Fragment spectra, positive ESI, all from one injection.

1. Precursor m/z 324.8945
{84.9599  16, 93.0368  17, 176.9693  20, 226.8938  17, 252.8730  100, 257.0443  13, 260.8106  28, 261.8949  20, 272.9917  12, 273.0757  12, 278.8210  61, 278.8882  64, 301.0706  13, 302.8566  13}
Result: Likely inorganic or metal-containing ion. Collision energy 25.

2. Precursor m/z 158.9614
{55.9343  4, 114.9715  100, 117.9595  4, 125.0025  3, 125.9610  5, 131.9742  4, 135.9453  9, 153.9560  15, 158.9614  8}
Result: Likely inorganic or metal-containing ion. Collision energy 10.

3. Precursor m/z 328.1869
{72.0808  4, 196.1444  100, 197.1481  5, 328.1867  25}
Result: Likely formula C15H25N3O5 ([M+H]+, ion C15H26N3O5+). Collision energy 20.
Peak formulas, by exact mass: 196.1444 C10H18N3O+ (C5H8O4 lost) | 328.1867 C15H26N3O5+ precursor

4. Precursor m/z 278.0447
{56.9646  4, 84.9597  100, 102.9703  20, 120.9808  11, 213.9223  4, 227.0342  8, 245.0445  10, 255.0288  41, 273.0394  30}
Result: Probably not a sample metabolite as such: calcium adduct ion, CaC10H12N3O4+. Collision energy 25.

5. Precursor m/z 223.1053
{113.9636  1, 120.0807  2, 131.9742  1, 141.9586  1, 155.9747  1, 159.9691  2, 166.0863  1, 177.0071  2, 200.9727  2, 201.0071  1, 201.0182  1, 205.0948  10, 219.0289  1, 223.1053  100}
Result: Best ion formula, uncertain: C9H16N2NaO3+. Collision energy 20.
Peak formulas, by exact mass: 120.0807 C8H10N+ (CH6NNaO3 lost) | 166.0863 C9H12NO2+ (H4NNaO lost) | 205.0948 C9H14N2NaO2+ (H2O lost) | 223.1053 C9H16N2NaO3+ precursor

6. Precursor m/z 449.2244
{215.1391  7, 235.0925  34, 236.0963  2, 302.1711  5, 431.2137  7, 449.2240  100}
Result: Best ion formula, uncertain: C18H33N4O9+. Collision energy 10.
Peak formulas, by exact mass: 215.1391 C10H19N2O3+ | 235.0925 C8H15N2O6+ | 302.1711 C13H24N3O5+ (C5H9NO4 lost) | 431.2137 C18H31N4O8+ (H2O lost) | 449.2240 C18H33N4O9+ precursor

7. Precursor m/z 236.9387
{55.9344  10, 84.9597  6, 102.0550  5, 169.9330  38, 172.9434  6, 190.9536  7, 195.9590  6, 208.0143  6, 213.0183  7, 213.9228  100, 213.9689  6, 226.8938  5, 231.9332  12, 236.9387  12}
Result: Likely inorganic or metal-containing ion. Collision energy 20.

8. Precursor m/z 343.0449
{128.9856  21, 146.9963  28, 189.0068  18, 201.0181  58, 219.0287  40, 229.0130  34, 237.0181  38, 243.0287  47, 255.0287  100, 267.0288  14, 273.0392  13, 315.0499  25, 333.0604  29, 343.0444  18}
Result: Best ion formula, uncertain: C17H11O8+. A better scan would help confirm this. Collision energy 25.
Peak formulas, by exact mass: 219.0287 C11H7O5+ (C6H4O3 lost) | 243.0287 C13H7O5+ (C4H4O3 lost) | 273.0392 C14H9O6+ (C3H2O2 lost) | 315.0499 C16H11O7+ (CO lost) | 343.0444 C17H11O8+ precursor

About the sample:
Organism listed for the study: Homo sapiens
Data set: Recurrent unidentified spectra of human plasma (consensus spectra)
